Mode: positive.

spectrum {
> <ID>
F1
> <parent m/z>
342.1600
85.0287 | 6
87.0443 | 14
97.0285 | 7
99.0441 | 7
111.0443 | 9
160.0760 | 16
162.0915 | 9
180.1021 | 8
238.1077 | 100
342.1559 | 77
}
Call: Small ions: 111.0443 C6H7O2+, 99.0441 C5H7O2+, 97.0285 C5H5O2+, 87.0443 C4H7O2+, 85.0287 C4H5O2+. Retention 2.1 min.

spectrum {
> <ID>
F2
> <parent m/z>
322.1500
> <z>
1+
90.0552 | 32 (C3H8NO2+)
102.0551 | 100 (C4H8NO2+)
104.0708 | 20 (C4H10NO2+)
116.0707 | 24 (C5H10NO2+)
126.0551 | 20 (C6H8NO2+ loss of C7H16O6)
128.0708 | 20 (C6H10NO2+ loss of C7H14O6)
138.0552 | 80 (C7H8NO2+ loss of C6H16O6)
158.0812 | 34 (C7H12NO3+ loss of C6H12O5)
168.0660 | 24 (C8H10NO3+ loss of C5H14O5)
176.0922 | 40 (C7H14NO4+ loss of C6H10O4)
}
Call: C13H24NO8+; most likely C13H23NO8 as [M+H]+. No structure assigned. Estimated probability 0.84. Retention 2.0 min.

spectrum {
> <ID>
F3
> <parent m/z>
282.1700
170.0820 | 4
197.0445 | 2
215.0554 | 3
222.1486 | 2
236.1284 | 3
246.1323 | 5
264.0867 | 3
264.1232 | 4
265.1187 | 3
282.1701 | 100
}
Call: Composition C15H24NO4+; not identified further. This scan alone may not settle the call. Retention 1.9 min.

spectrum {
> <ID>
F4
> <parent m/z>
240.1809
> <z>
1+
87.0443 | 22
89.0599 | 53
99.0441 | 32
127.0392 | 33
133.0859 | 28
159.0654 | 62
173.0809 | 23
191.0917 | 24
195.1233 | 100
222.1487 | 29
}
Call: C10H26NO5+; most likely C10H22O5 as [M+NH4]+. No structure assigned. Retention 1.9 min.

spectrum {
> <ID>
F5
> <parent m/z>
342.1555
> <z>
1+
85.0286 | 9 (C4H5O2+)
87.0444 | 16 (C4H7O2+)
97.0285 | 6 (C5H5O2+)
99.0441 | 7 (C5H7O2+)
111.0442 | 10 (C6H7O2+)
129.0548 | 7 (C6H9O3+)
160.0759 | 19 (C10H10NO+ loss of C6H14O6)
188.0705 | 7 (C11H10NO2+ loss of C5H14O5)
238.1076 | 100 (C12H16NO4+ loss of C4H8O3)
342.1558 | 82 (C16H24NO7+ (precursor))
}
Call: Ion formula probably C16H24NO7+. Estimated probability 0.72. Retention 1.9 min.

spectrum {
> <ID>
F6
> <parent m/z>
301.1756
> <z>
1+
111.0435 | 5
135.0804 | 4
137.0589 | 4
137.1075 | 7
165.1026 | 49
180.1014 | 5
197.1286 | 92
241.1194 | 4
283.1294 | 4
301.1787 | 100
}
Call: Tentative formulas, best first: C14H25N2O5+ 0.79. The first would be C14H24N2O5 as [M+H]+. Assuming C14H25N2O5+: peaks explained: 241.1194 C11H17N2O4+, 197.1286 C10H17N2O2+, 180.1014 C10H14NO2+, 165.1026 C9H13N2O+, 137.1075 C8H13N2+, 137.0589 C8H9O2+, 111.0435 C6H7O2+. Retention 2.2 min.

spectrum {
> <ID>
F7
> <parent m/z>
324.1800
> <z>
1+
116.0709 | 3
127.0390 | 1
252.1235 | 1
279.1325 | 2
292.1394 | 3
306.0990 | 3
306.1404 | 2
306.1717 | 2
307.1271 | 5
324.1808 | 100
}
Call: Ion formula probably C17H26NO5+. This scan alone may not settle the call. Retention 1.8 min.

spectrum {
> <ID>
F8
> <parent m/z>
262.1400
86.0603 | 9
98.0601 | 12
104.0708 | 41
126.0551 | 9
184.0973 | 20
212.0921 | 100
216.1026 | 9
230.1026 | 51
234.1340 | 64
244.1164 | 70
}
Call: Small ions: 126.0551 C6H8NO2+, 104.0708 C4H10NO2+, 98.0601 C5H8NO+, 86.0603 C4H8NO+. Retention 1.7 min.

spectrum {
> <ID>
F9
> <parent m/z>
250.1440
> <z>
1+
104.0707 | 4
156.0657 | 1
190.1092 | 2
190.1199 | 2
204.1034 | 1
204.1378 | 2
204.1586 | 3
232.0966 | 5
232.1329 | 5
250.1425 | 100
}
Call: Precursor loses H2O to 232.1329, CH2O2 to 204.1378. Small ions: 156.0657 C7H10NO3+, 104.0707 C4H10NO2+. Retention 2.0 min.

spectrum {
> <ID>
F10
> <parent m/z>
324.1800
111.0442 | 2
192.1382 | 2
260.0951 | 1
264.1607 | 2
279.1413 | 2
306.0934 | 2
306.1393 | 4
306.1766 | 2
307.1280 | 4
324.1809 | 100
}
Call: Ion formula probably C17H26NO5+. This scan alone may not settle the call. Retention 2.3 min.

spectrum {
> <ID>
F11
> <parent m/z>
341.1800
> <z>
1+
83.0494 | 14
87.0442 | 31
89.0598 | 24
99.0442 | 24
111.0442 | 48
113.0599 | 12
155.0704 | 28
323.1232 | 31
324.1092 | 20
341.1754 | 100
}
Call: Small ions: 155.0704 C8H11O3+, 113.0599 C6H9O2+, 111.0442 C6H7O2+, 99.0442 C5H7O2+, 89.0598 C4H9O2+, 87.0442 C4H7O2+, 83.0494 C5H7O+. Possible markers: 89.0598 (polyethylene glycol unit). Retention 2.3 min.

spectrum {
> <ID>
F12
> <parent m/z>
194.1200
107.0499 | 3 (C7H7O+ loss of C4H9NO)
135.0442 | 33 (C8H7O2+ loss of C3H9N)
147.1171 | 9
148.0756 | 2 (C9H10NO+ loss of C2H6O)
148.1121 | 3 (C10H14N+ loss of CH2O2)
166.0865 | 6 (C9H12NO2+ loss of C2H4)
170.9734 | 2
176.0702 | 3
176.1071 | 12 (C11H14NO+ loss of H2O)
194.1177 | 100 (C11H16NO2+ (precursor))
}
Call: C11H16NO2+; most likely C11H15NO2 as [M+H]+. No structure assigned. Estimated probability 0.82. Retention 1.9 min.

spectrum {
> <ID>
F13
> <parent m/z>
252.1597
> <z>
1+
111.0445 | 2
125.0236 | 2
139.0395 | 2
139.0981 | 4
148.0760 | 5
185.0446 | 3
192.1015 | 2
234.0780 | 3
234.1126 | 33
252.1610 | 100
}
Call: Ion formula probably C14H22NO3+. Another ion of the same compound would help confirm this. Retention 1.8 min.

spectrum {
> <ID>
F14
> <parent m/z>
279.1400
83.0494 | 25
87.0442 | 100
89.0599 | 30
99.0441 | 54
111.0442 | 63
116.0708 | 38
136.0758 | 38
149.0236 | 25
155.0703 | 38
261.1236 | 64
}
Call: Small ions: 111.0442 C6H7O2+, 99.0441 C5H7O2+, 89.0599 C4H9O2+, 87.0442 C4H7O2+, 83.0494 C5H7O+. Possible markers: 89.0599 (polyethylene glycol unit). Retention 2.2 min.

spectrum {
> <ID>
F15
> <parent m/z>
294.1700
98.0602 | 15 (C5H8NO+ loss of C11H16O3)
104.0707 | 28 (C4H10NO2+ loss of C12H14O2)
130.0865 | 22 (C6H12NO2+ loss of C10H12O2)
142.0865 | 30 (C7H12NO2+ loss of C9H12O2)
158.0815 | 11 (C7H12NO3+ loss of C9H12O)
170.0814 | 5 (C8H12NO3+ loss of C8H12O)
190.1075 | 9 (C8H16NO4+ loss of C8H8)
202.1075 | 14 (C9H16NO4+ loss of C7H8)
234.1335 | 27
294.1689 | 100 (C16H24NO4+ (precursor))
}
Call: Ion formula probably C16H24NO4+. This scan alone may not settle the call. Estimated probability 0.79. Retention 1.9 min.

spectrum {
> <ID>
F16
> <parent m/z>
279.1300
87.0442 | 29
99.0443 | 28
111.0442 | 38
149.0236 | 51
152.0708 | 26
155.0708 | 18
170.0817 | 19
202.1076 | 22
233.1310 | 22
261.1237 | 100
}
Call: Small ions: 152.0708 C8H10NO2+, 111.0442 C6H7O2+, 99.0443 C5H7O2+, 87.0442 C4H7O2+. Retention 2.0 min.

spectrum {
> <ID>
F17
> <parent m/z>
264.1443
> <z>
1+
83.0493 | 5 (C5H7O+ loss of C6H15NO5)
86.0602 | 12 (C4H8NO+ loss of C7H14O5)
104.0707 | 100 (C4H10NO2+ loss of C7H12O4)
111.0442 | 10 (C6H7O2+ loss of C5H15NO4)
129.0547 | 4 (C6H9O3+ loss of C5H13NO3)
170.0814 | 5 (C8H12NO3+ loss of C3H10O3)
218.1180 | 9
220.1334 | 7
232.1181 | 6 (C10H18NO5+ loss of CH4O)
246.1116 | 16
}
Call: C11H22NO6+; most likely C11H21NO6 as [M+H]+. No structure assigned. This scan alone may not settle the call. Estimated probability 0.80. Retention 1.8 min.

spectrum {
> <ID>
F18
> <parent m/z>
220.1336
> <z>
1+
84.0444 | 2 (C4H6NO+ loss of C9H12O)
126.0553 | 2 (C6H8NO2+ loss of C7H10)
128.0710 | 2 (C6H10NO2+ loss of C7H8)
170.0814 | 2
174.0906 | 2 (C11H12NO+ loss of C2H6O)
174.1279 | 2 (C12H16N+ loss of CH2O2)
188.0924 | 2
202.0858 | 2
202.1232 | 2 (C13H16NO+ loss of H2O)
220.1333 | 100 (C13H18NO2+ (precursor))
}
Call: Composition C13H18NO2+; not identified further. Estimated probability 1.00. Retention 1.9 min.

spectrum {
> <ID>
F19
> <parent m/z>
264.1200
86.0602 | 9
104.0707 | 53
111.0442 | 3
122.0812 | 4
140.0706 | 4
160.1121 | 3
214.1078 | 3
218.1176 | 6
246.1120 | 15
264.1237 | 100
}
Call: Small ions: 140.0706 C7H10NO2+, 122.0812 C4H12NO3+, 111.0442 C6H7O2+, 104.0707 C4H10NO2+, 86.0602 C4H8NO+. Tentative formulas, best first: C9H18N3O6+ 0.10. Retention 2.1 min.

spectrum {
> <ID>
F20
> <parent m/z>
295.1300
104.0707 | 10 (C4H10NO2+ loss of C10H9NO3)
137.0953 | 9 (C9H13O+ loss of C5H6N2O4)
142.0864 | 6 (C7H12NO2+ loss of C7H7NO3)
143.0898 | 9
235.1355 | 9
249.1268 | 5
277.1182 | 23 (C14H17N2O4+ loss of H2O)
277.1519 | 7
278.2481 | 10
295.1288 | 100 (C14H19N2O5+ (precursor))
}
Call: Ion formula probably C14H19N2O5+. This scan alone may not settle the call. Estimated probability 0.73. Retention 1.9 min.

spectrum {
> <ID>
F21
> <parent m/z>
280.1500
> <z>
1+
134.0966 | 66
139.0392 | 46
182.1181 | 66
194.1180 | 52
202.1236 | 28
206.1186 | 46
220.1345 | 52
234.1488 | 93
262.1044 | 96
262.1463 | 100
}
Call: Unassigned. Retention 1.7 min.

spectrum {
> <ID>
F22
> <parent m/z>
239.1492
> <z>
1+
89.0598 | 100 (C4H9O2+ loss of C6H14O4)
133.0860 | 41 (C6H13O3+ loss of C4H10O3)
151.0969 | 3
165.1029 | 5
177.1134 | 4
179.0690 | 4
193.0994 | 4
203.1186 | 5
221.0982 | 3
221.1296 | 12
}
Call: C10H23O6+; most likely C10H22O6 as [M+H]+. No structure assigned. This scan alone may not settle the call. Estimated probability 0.90. Retention 2.2 min.
Possible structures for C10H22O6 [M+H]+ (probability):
  pentaethylene glycol, OCCOCCOCCOCCOCCO (0.39)
  something else (0.61)

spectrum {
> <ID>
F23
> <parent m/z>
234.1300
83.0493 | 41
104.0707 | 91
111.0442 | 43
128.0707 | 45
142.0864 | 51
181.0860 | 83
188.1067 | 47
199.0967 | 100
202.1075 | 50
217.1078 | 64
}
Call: Unassigned. Retention 2.0 min.

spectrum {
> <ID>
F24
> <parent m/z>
262.1300
98.0602 | 23 (C5H8NO+ loss of C6H12O5)
114.0551 | 30 (C5H8NO2+ loss of C6H12O4)
126.0551 | 100 (C6H8NO2+ loss of C5H12O4)
142.0499 | 24 (C6H8NO3+ loss of C5H12O3)
152.0708 | 24 (C8H10NO2+ loss of C3H10O4)
168.0658 | 52 (C8H10NO3+ loss of C3H10O3)
174.0768 | 23 (C7H12NO4+ loss of C4H8O2)
191.1028 | 28
220.1181 | 35 (C9H18NO5+ loss of C2H2O)
244.1174 | 25 (C11H18NO5+ loss of H2O)
}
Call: Ion formula probably C11H20NO6+. This scan alone may not settle the call. Estimated probability 0.75. Retention 2.1 min.

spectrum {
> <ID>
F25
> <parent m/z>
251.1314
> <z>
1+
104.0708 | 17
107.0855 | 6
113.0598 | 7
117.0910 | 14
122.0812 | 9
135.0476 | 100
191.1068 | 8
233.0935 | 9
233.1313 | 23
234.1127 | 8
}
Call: Small ions: 122.0812 C4H12NO3+, 117.0910 C6H13O2+, 107.0855 C8H11+. Retention 1.8 min.

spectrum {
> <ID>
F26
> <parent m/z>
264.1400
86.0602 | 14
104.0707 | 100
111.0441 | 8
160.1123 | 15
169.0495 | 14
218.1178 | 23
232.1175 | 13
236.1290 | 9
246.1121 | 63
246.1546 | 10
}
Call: Small ions: 160.1123 C11H14N+, 86.0602 C4H8NO+. Retention 1.9 min.

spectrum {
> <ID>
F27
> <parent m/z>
234.1500
104.0707 | 9 (C4H10NO2+ loss of C10H10)
111.0442 | 5 (C6H7O2+ loss of C8H13N)
128.0707 | 6 (C6H10NO2+ loss of C8H10)
142.0865 | 5 (C7H12NO2+ loss of C7H8)
181.0861 | 9
188.1069 | 6 (C12H14NO+ loss of C2H6O)
199.0967 | 12
202.1076 | 6
217.1075 | 7
234.1495 | 100 (C14H20NO2+ (precursor))
}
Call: Composition C14H20NO2+; not identified further. This scan alone may not settle the call. Estimated probability 0.97. Retention 1.9 min.

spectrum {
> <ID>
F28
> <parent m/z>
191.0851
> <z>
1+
87.0442 | 25 (C4H7O2+ loss of C3H8N2S)
88.0217 | 24 (C3H6NS+ loss of C4H9NO2)
105.0482 | 55 (C3H9N2S+ loss of C4H6O2)
159.0587 | 3 (C6H11N2OS+ loss of CH4O)
191.0850 | 100 (C7H15N2O2S+ (precursor))
}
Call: C7H15N2O2S+; most likely C7H14N2O2S as [M+H]+. No structure assigned. Estimated probability 0.84. Retention 1.8 min.

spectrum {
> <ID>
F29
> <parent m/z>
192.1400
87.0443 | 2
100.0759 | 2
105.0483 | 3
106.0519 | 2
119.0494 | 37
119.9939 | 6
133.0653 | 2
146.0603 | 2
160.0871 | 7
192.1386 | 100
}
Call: Small ions: 100.0759 C5H10NO+. Retention 1.6 min.

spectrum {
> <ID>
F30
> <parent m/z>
250.1400
86.0603 | 7 (C4H8NO+ loss of C5H12N2O4)
101.0600 | 13 (C5H9O2+ loss of C4H11N3O3)
104.0708 | 100 (C4H10NO2+ loss of C5H10N2O3)
122.0813 | 2
129.0549 | 8 (C6H9O3+ loss of C3H11N3O2)
232.1184 | 5
}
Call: Ion formula probably C9H20N3O5+. Another ion of the same compound would help confirm this. Estimated probability 0.89. Retention 1.5 min.

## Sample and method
Source given for the study: environmental samples
Instrument: Q Exactive
Study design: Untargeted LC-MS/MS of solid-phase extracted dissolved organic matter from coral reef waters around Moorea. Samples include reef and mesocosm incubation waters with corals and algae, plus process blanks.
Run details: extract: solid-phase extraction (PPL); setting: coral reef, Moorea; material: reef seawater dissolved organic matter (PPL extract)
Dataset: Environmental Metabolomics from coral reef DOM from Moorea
